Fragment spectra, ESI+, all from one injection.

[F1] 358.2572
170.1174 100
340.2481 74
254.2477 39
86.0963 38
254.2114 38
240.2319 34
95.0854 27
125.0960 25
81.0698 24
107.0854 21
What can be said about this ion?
Best ion formula, uncertain: C19H36NO5+. This scan alone may not settle the call. Estimated probability 0.80. Retention time: 321 s.
Annotated peaks: 340.2481 C19H34NO4+ (loss of H2O); 254.2477 C16H32NO+; 254.2114 C15H28NO2+; 240.2319 C15H30NO+; 170.1174 C9H16NO2+; 125.0960 C8H13O+; 107.0854 C8H11+; 95.0854 C7H11+; 86.0963 C5H12N+; 81.0698 C6H9+

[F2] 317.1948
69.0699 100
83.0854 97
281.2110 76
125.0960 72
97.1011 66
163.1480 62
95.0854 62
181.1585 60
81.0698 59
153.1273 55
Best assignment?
Likely formula C16H28O6 ([M+H]+, ion C16H29O6+). Likely class: Fatty Acyls. This scan alone may not settle the call. Estimated probability 0.83. Retention time: 322 s.
Annotated peaks: 181.1585 C12H21O+; 163.1480 C12H19+; 153.1273 C10H17O+; 125.0960 C8H13O+; 97.1011 C7H13+; 95.0854 C7H11+; 83.0854 C6H11+; 81.0698 C6H9+; 69.0699 C5H9+
Structure candidates for C16H28O6 [M+H]+, most likely first: 12-(3-carboxypropanoyloxy)dodecanoic acid, O=C(O)CCCCCCCCCCCOC(=O)CCC(=O)O: 0.16; other: 0.84

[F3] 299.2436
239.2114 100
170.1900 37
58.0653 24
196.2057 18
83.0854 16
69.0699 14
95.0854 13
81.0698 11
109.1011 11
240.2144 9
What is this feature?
Ranked ion formulas (unconfirmed): C15H31N4O2+ (96% of fragment height). Fragments with one fitting formula: 170.1900 C11H24N+, 95.0854 C7H11+, 83.0854 C6H11+, 81.0698 C6H9+, 69.0699 C5H9+, 58.0653 C3H8N+. Retention time: 322 s.

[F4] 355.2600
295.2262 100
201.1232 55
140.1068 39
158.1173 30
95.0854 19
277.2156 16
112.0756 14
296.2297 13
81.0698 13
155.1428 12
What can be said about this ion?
Ranked ion formulas (unconfirmed): C19H35N2O4+ (96% of fragment height). The first would be C19H34N2O4 as [M+H]+. Under C19H35N2O4+: assigned ions: 295.2262 C18H31O3+, 277.2156 C18H29O2+, 201.1232 C9H17N2O3+, 158.1173 C8H16NO2+, 155.1428 C10H19O+, 140.1068 C8H14NO+, 112.0756 C6H10NO+, 95.0854 C7H11+, 81.0698 C6H9+. Retention time: 322 s.

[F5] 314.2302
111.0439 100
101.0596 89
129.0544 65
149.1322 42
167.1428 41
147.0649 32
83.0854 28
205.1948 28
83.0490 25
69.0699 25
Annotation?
Ranked ion formulas (unconfirmed): C15H33NNaO4+ (88% of fragment height). Fragments with one fitting formula: 111.0439 C6H7O2+, 101.0596 C5H9O2+, 83.0854 C6H11+, 83.0490 C5H7O+, 69.0699 C5H9+. Retention time: 322 s.

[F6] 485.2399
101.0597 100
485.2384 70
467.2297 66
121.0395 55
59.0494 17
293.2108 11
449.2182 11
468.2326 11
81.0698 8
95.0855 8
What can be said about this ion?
Ranked ion formulas (unconfirmed): C25H33N4O6+ (92% of fragment height). Neutral losses: H2O to 467.2297, 2 H2O to 449.2182. Fragments with one fitting formula: 101.0597 C5H9O2+, 95.0855 C7H11+, 81.0698 C6H9+, 59.0494 C3H7O+. Retention time: 323 s.

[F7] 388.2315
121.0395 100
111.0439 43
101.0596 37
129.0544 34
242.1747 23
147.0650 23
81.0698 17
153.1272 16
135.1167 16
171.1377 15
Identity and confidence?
Neutral losses: C6H10O4 to 242.1747. Fragments with one fitting formula: 171.1377 C10H19O2+, 153.1272 C10H17O+, 147.0650 C6H11O4+, 135.1167 C10H15+, 129.0544 C6H9O3+, 111.0439 C6H7O2+, 101.0596 C5H9O2+, 81.0698 C6H9+. Retention time: 323 s.

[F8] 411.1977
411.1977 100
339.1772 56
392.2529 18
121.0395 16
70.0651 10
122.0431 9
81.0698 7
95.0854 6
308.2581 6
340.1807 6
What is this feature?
Fragments with one fitting formula: 95.0854 C7H11+, 81.0698 C6H9+, 70.0651 C4H8N+. Possible markers: 70.0651 (proline immonium). Retention time: 324 s.

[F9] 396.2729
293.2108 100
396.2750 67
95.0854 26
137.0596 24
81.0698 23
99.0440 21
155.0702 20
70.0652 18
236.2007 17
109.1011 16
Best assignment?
Ranked ion formulas (unconfirmed): C22H38NO5+ (96% of fragment height). Under C22H38NO5+: main product ions: 293.2108 C18H29O3+, 236.2007 C15H26NO+, 155.0702 C8H11O3+, 137.0596 C8H9O2+, 109.1011 C8H13+, 99.0440 C5H7O2+, 95.0854 C7H11+, 81.0698 C6H9+. Retention time: 326 s.

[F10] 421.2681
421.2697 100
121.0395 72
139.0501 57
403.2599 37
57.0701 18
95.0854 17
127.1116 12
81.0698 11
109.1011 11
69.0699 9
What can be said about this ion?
Ranked ion formulas (unconfirmed): C23H37N2O5+ (96% of fragment height). Under C23H37N2O5+: peaks explained: 403.2599 C23H35N2O4+, 139.0501 C6H7N2O2+, 127.1116 C8H15O+, 121.0395 C6H5N2O+, 109.1011 C8H13+, 95.0854 C7H11+, 81.0698 C6H9+, 69.0699 C5H9+, 57.0701 C4H9+. Retention time: 326 s.

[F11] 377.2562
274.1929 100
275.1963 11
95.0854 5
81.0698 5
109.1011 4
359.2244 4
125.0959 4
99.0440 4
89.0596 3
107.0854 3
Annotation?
Fragments with one fitting formula: 95.0854 C7H11+, 81.0698 C6H9+. Retention time: 327 s.

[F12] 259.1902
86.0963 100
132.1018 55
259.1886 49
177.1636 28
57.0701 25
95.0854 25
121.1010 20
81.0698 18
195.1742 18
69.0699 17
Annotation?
Neutral losses: CH2O2 + H2O to 195.1742. Fragments with one fitting formula: 95.0854 C7H11+, 86.0963 C5H12N+, 81.0698 C6H9+, 69.0699 C5H9+, 57.0701 C4H9+. Possible markers: 86.0963 (leucine or isoleucine immonium). Retention time: 327 s.

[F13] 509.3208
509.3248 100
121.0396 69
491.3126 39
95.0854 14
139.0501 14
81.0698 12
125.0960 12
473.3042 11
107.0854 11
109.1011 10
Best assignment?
Likely formula C30H46O5 ([M+Na]+, ion C30H46NaO5+). Estimated probability 0.77. Retention time: 328 s.
Annotated peaks: 509.3248 C30H46NaO5+ (precursor); 491.3126 C30H44NaO4+ (loss of H2O); 125.0960 C8H13O+; 109.1011 C8H13+; 107.0854 C8H11+; 95.0854 C7H11+; 81.0698 C6H9+

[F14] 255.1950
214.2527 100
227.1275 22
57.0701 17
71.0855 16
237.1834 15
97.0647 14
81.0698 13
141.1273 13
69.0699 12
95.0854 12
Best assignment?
Ion formula C15H27O3+; adduct and structure open. Retention time: 329 s.

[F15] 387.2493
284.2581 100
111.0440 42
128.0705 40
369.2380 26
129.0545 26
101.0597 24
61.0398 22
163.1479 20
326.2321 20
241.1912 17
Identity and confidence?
Best ion formula, uncertain: C19H35N2O6+. This spectrum alone may not be enough to confirm it. Estimated probability 0.70. Retention time: 329 s.
Annotated peaks: 369.2380 C19H33N2O5+ (loss of H2O); 326.2321 C18H32NO4+ (loss of CH3NO2); 284.2581 C17H34NO2+; 241.1912 C13H25N2O2+; 163.1479 C12H19+; 129.0545 C6H9O3+; 128.0705 C6H10NO2+; 111.0440 C6H7O2+; 101.0597 C5H9O2+
Structure candidates for C19H34N2O6 [M+H]+, most likely first: O=C(NC1CCC(CC2CCC(NC(=O)OCCO)CC2)CC1)OCCO: 0.44; other: 0.56

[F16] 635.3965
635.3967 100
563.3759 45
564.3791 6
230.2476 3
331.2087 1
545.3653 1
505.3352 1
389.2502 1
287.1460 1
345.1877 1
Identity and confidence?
Likely formula C30H60O12 ([M+Na]+, ion C30H60NaO12+). Another ion of the same compound would help confirm this. Estimated probability 0.82. Retention time: 330 s.
Annotated peaks: 635.3967 C30H60NaO12+ (precursor); 563.3759 C27H56NaO10+ (loss of C3H4O2)

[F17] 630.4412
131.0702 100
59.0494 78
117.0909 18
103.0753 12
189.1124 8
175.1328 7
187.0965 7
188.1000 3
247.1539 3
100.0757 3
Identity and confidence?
Best ion formula, uncertain: C30H64NO12+. Estimated probability 0.56. Retention time: 331 s.
Annotated peaks: 189.1124 C9H17O4+; 187.0965 C9H15O4+; 175.1328 C9H19O3+; 131.0702 C6H11O3+; 117.0909 C6H13O2+; 103.0753 C5H11O2+; 59.0494 C3H7O+

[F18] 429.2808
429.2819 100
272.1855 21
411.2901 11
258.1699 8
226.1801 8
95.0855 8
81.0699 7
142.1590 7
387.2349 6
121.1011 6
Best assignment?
Neutral losses: C3H6 to 387.2349. Fragments with one fitting formula: 142.1590 C9H20N+, 121.1011 C9H13+, 95.0855 C7H11+, 81.0699 C6H9+. Retention time: 331 s.

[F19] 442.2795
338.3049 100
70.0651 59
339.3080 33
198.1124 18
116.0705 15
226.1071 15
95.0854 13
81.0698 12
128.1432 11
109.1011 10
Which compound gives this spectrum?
Best ion formula, uncertain: C23H40NO7+. Estimated probability 0.81. Retention time: 334 s.
Annotated peaks: 226.1071 C11H16NO4+; 198.1124 C10H16NO3+; 109.1011 C8H13+; 95.0854 C7H11+; 81.0698 C6H9+

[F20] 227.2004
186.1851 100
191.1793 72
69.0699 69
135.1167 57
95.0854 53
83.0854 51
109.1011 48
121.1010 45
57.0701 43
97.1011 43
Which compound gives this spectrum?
Likely formula C14H26O2 ([M+H]+, ion C14H27O2+). Likely class: Fatty Acyls. Estimated probability 0.87. Retention time: 335 s.
Annotated peaks: 191.1793 C14H23+ (loss of 2 H2O); 121.1010 C9H13+; 109.1011 C8H13+; 97.1011 C7H13+; 95.0854 C7H11+; 83.0854 C6H11+; 69.0699 C5H9+; 57.0701 C4H9+

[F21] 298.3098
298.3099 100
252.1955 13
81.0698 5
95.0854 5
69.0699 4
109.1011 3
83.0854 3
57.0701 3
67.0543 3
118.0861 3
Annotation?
Ion formula C19H40NO+; adduct and structure open. Estimated probability 0.99. Retention time: 335 s.
Annotated peaks: 298.3099 C19H40NO+ (precursor); 109.1011 C8H13+; 95.0854 C7H11+; 83.0854 C6H11+; 81.0698 C6H9+; 69.0699 C5H9+; 67.0543 C5H7+; 57.0701 C4H9+

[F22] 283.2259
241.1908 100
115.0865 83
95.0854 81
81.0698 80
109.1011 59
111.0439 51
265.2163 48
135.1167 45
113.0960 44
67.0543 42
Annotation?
Neutral losses: H2O to 265.2163. Fragments with one fitting formula: 135.1167 C10H15+, 113.0960 C7H13O+, 111.0439 C6H7O2+, 109.1011 C8H13+, 95.0854 C7H11+, 81.0698 C6H9+, 67.0543 C5H7+. Retention time: 337 s.

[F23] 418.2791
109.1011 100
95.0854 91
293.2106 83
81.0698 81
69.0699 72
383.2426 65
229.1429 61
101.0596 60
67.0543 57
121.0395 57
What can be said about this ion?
Best ion formula, uncertain: C21H40NO7+. Estimated probability 0.57. Retention time: 339 s.
Annotated peaks: 383.2426 C21H35O6+ (loss of H2O + NH3); 293.2106 C18H29O3+; 229.1429 C12H21O4+; 109.1011 C8H13+; 101.0596 C5H9O2+; 95.0854 C7H11+; 81.0698 C6H9+; 69.0699 C5H9+; 67.0543 C5H7+

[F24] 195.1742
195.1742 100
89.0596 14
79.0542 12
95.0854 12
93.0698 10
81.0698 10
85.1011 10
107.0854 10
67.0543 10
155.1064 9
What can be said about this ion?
Ion formula C13H23O+; adduct and structure open. Estimated probability 0.99. Retention time: 340 s.
Annotated peaks: 195.1742 C13H23O+ (precursor); 107.0854 C8H11+ (loss of C5H12O); 95.0854 C7H11+; 93.0698 C7H9+; 85.1011 C6H13+; 81.0698 C6H9+; 79.0542 C6H7+; 67.0543 C5H7+

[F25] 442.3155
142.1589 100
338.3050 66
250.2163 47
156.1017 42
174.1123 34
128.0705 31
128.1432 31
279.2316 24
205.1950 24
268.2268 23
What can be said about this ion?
Best ion formula, uncertain: C24H44NO6+. Estimated probability 0.88. Retention time: 341 s.
Annotated peaks: 338.3050 C21H40NO2+; 279.2316 C18H31O2+; 268.2268 C16H30NO2+; 250.2163 C16H28NO+; 205.1950 C15H25+; 174.1123 C8H16NO3+; 156.1017 C8H14NO2+; 142.1589 C9H20N+; 128.1432 C8H18N+; 128.0705 C6H10NO2+

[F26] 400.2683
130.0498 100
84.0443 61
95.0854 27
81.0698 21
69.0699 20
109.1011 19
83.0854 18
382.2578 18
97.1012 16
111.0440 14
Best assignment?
Best ion formula, uncertain: C21H38NO6+. Estimated probability 0.83. Retention time: 342 s.
Annotated peaks: 382.2578 C21H36NO5+ (loss of H2O); 130.0498 C5H8NO3+; 111.0440 C6H7O2+; 109.1011 C8H13+; 97.1012 C7H13+; 95.0854 C7H11+; 84.0443 C4H6NO+; 83.0854 C6H11+; 81.0698 C6H9+; 69.0699 C5H9+

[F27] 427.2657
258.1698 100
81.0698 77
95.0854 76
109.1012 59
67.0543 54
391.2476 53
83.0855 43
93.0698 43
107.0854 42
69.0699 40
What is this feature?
Fragments with one fitting formula: 109.1012 C8H13+, 107.0854 C8H11+, 95.0854 C7H11+, 93.0698 C7H9+, 83.0855 C6H11+, 81.0698 C6H9+, 69.0699 C5H9+, 67.0543 C5H7+. Retention time: 342 s.

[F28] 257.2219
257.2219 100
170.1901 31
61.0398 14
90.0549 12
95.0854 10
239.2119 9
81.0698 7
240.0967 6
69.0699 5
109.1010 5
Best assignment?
Best ion formula, uncertain: C14H29N2O2+. This spectrum alone may not be enough to confirm it. Estimated probability 0.70. Retention time: 342 s.
Annotated peaks: 257.2219 C14H29N2O2+ (precursor); 239.2119 C14H27N2O+ (loss of H2O); 170.1901 C11H24N+ (loss of C3H5NO2); 109.1010 C8H13+; 95.0854 C7H11+; 90.0549 C3H8NO2+; 81.0698 C6H9+; 69.0699 C5H9+
Structure candidates, most likely first: tetradecanediamide, NC(=O)CCCCCCCCCCCCC(N)=O as [M+H]+: 0.28; 13-cyanotridecanoic acid, N#CCCCCCCCCCCCCC(=O)O as [M+NH4]+: 0.04; other: 0.68

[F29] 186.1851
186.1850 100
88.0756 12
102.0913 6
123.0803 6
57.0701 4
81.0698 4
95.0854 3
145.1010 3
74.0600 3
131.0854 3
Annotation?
Likely formula C11H23NO ([M+H]+, ion C11H24NO+). Estimated probability 0.72. Retention time: 343 s.
Annotated peaks: 186.1850 C11H24NO+ (precursor); 102.0913 C5H12NO+ (loss of C6H12); 95.0854 C7H11+ (loss of C4H13NO); 88.0756 C4H10NO+ (loss of C7H14); 81.0698 C6H9+; 74.0600 C3H8NO+; 57.0701 C4H9+
Structure candidates for C11H23NO [M+H]+, most likely first: undecanamide, CCCCCCCCCCC(N)=O: 0.20; other: 0.80

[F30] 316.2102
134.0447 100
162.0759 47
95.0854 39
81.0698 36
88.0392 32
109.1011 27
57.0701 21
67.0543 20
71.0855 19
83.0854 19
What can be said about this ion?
Fragments with one fitting formula: 162.0759 C6H12NO4+, 109.1011 C8H13+, 95.0854 C7H11+, 88.0392 C3H6NO2+, 83.0854 C6H11+, 81.0698 C6H9+, 71.0855 C5H11+, 67.0543 C5H7+, 57.0701 C4H9+. Retention time: 344 s.

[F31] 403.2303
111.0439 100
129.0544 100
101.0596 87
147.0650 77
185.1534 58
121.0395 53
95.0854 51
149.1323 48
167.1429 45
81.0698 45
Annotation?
Ranked ion formulas (unconfirmed): C18H36NaO8+ (95% of fragment height). Fragments with one fitting formula: 167.1429 C11H19O+, 149.1323 C11H17+, 147.0650 C6H11O4+, 129.0544 C6H9O3+, 111.0439 C6H7O2+, 101.0596 C5H9O2+, 95.0854 C7H11+, 81.0698 C6H9+. Retention time: 345 s.

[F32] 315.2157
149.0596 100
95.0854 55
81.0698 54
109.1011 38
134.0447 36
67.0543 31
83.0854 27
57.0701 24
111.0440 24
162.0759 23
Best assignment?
Best ion formula, uncertain: C17H31O5+. This scan alone may not settle the call. Estimated probability 0.61. Retention time: 345 s.
Annotated peaks: 149.0596 C9H9O2+; 111.0440 C6H7O2+; 109.1011 C8H13+; 95.0854 C7H11+; 83.0854 C6H11+; 81.0698 C6H9+; 67.0543 C5H7+; 57.0701 C4H9+

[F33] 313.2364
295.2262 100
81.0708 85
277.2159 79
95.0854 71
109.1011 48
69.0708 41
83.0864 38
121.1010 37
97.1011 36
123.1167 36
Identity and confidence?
Likely formula C18H32O4 ([M+H]+, ion C18H33O4+). Estimated probability 0.87. Retention time: 346 s.
Annotated peaks: 295.2262 C18H31O3+ (loss of H2O); 277.2159 C18H29O2+ (loss of 2 H2O); 123.1167 C9H15+; 121.1010 C9H13+; 109.1011 C8H13+; 97.1011 C7H13+; 95.0854 C7H11+; 83.0864 C6H11+; 81.0708 C6H9+; 69.0708 C5H9+

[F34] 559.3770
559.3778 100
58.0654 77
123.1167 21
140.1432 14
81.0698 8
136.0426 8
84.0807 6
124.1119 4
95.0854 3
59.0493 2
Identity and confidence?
Ranked ion formulas (unconfirmed): C29H55N2O6S+ (95% of fragment height). Under C29H55N2O6S+: peaks explained: 140.1432 C9H18N+, 136.0426 C4H10NO2S+, 124.1119 C8H14N+, 123.1167 C9H15+, 84.0807 C5H10N+, 81.0698 C6H9+, 58.0654 C3H8N+. Retention time: 346 s.

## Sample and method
Source given for the study: built environment
Mass spectrometer: Q Exactive
Material: metal surface swab
Surface location: door_handle_lab
Extract: 50% ethanol
Method: C18 positive ESI Q Exactive Plus
Setting: research building
Study: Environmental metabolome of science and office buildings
